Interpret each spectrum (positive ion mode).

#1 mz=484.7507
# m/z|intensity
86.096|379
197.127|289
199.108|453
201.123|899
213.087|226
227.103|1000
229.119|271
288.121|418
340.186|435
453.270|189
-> Small ions: 86.096 C5H12N+. Commonly read as 86.096 (leucine or isoleucine immonium), though other structures fit. Eluted at 4.0 min.

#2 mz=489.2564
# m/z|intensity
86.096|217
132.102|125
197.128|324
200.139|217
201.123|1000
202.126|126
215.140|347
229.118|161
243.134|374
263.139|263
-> Fragment formulas: 243.134 C11H19N2O4+, 215.140 C10H19N2O3+, 201.123 C9H17N2O3+. Ion formula probably C21H37N4O9+. Eluted at 4.0 min.

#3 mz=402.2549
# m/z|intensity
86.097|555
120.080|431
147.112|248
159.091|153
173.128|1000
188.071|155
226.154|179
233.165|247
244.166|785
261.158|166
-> Small ions: 159.091 C10H11N2+, 86.097 C5H12N+. Commonly read as 159.091 (tryptophan immonium), 86.097 (leucine or isoleucine immonium), though other structures fit. Eluted at 4.0 min.

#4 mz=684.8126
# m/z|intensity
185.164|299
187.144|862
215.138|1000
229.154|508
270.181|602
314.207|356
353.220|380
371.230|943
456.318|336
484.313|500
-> No confident match or formula. Eluted at 4.0 min.

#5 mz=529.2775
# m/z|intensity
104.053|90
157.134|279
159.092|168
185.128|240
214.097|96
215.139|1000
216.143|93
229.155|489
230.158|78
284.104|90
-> Small ions: 159.092 C10H11N2+, 157.134 C8H17N2O+. Commonly read as 159.092 (tryptophan immonium), though other structures fit. Eluted at 4.0 min.

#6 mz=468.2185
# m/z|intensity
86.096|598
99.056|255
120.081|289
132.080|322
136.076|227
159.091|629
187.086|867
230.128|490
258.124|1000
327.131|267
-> Small ions: 159.091 C10H11N2+, 132.080 C9H10N+, 120.081 C8H10N+, 99.056 C4H7N2O+, 86.096 C5H12N+. Commonly read as 159.091 (tryptophan immonium), 120.081 (phenylalanine immonium), 86.096 (leucine or isoleucine immonium), though other structures fit. Eluted at 4.1 min.

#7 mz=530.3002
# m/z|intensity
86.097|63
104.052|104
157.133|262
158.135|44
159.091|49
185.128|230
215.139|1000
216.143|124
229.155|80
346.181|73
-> Small ions: 157.133 C8H17N2O+, 86.097 C5H12N+. Eluted at 4.1 min.

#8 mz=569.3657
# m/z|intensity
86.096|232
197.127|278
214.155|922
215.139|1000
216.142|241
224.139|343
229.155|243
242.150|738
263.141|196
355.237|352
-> Peaks explained: 215.139 C10H19N2O3+, 214.155 C10H20N3O2+. Ion C27H49N6O7+, likely [M+H]+ of C27H48N6O7; structure open. Eluted at 4.2 min.

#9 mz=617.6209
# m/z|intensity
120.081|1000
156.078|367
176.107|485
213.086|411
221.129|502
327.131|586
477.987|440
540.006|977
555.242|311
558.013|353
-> Small ions: 120.081 C8H10N+. Commonly read as 120.081 (phenylalanine immonium), though other structures fit. Eluted at 4.2 min.

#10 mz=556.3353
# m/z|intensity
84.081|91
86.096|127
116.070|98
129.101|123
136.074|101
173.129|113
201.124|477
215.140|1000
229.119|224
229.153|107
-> Small ions: 86.096 C5H12N+, 84.081 C5H10N+. Eluted at 4.2 min.

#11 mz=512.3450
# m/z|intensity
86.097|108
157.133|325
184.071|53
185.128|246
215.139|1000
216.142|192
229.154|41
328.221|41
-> Fragment formulas: 215.139 C10H19N2O3+, 185.128 C9H17N2O2+, 157.133 C8H17N2O+, 86.097 C5H12N+. Ion C25H46N5O6+, likely [M+H]+ of C25H45N5O6; structure open. Class: Polypeptides. Eluted at 4.2 min.
Possible structures for C25H45N5O6 [M+H]+ (probability): 0.04 CCC(C)C(NC(=O)C(C)N)C(=O)NC(CC(C)C)C(=O)N1CCCC1C(=O)NC(C(=O)O)C(C)C (in silico); 0.04 CC(C)CC(NC(=O)C(C)N)C(=O)NC(CC(C)C)C(=O)N1CCCC1C(=O)NC(C(=O)O)C(C)C (in silico); 0.03 CCC(C)C(NC(=O)C(C)N)C(=O)NC(C(=O)N1CCCC1C(=O)NC(C(=O)O)C(C)C)C(C)CC (in silico); 0.89 other

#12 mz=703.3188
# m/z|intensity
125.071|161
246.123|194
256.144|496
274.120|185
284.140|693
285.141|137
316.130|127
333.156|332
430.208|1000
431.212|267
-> Peaks explained: 430.208 C21H28N5O5+, 316.130 C17H14N7+, 284.140 C16H18N3O2+, 256.144 C15H18N3O+, 246.123 C13H16N3O2+, 125.071 C6H9N2O+. Likely NC(=O)CCC(NC(=O)C(Cc1c[nH]c2ccccc12)NC(=O)C1CCCN1C(=O)C(Cc1c[nH]c2ccccc12)NC(=O)C(N)CO)C(=O)O or a close isomer (C35H42N8O8, [M+H]+). Class: Polypeptides. Eluted at 4.2 min.
Possible structures for C35H42N8O8 [M+H]+ (probability): 0.74 NC(=O)CCC(NC(=O)C(Cc1c[nH]c2ccccc12)NC(=O)C1CCCN1C(=O)C(Cc1c[nH]c2ccccc12)NC(=O)C(N)CO)C(=O)O; 0.26 other

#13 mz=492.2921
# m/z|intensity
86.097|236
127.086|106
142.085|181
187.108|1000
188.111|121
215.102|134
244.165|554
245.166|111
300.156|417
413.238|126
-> Small ions: 127.086 C6H11N2O+, 86.097 C5H12N+. Commonly read as 86.097 (leucine or isoleucine immonium), though other structures fit. Eluted at 4.3 min.

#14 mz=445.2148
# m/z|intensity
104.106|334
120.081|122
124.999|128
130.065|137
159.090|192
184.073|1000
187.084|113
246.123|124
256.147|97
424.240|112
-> Small ions: 130.065 C9H8N+, 120.081 C8H10N+. Eluted at 4.3 min.

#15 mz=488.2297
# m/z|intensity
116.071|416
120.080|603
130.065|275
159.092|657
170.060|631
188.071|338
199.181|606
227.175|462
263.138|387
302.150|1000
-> Likely NC(Cc1c[nH]c2ccccc12)C(=O)N1CCCC1C(=O)NC(Cc1c[nH]c2ccccc12)C(=O)O or a close isomer (C27H29N5O4, [M+H]+). Eluted at 4.4 min.
Possible structures for C27H29N5O4 [M+H]+ (probability): 0.73 NC(Cc1c[nH]c2ccccc12)C(=O)N1CCCC1C(=O)NC(Cc1c[nH]c2ccccc12)C(=O)O; 0.07 NC(Cc1c[nH]c2ccccc12)C(=O)NC(Cc1c[nH]c2ccccc12)C(=O)N1CCCC1C(=O)O; 0.20 other

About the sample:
Organism: Kyphosus
Instrument: maXis
Material: gut digesta
Method: polar C18, ESI positive, DDA, maXis HD
Extract: 50% MeOH/H2O
Gut section: midgut 1
Title: Fishgut Samples from Kona June 2019
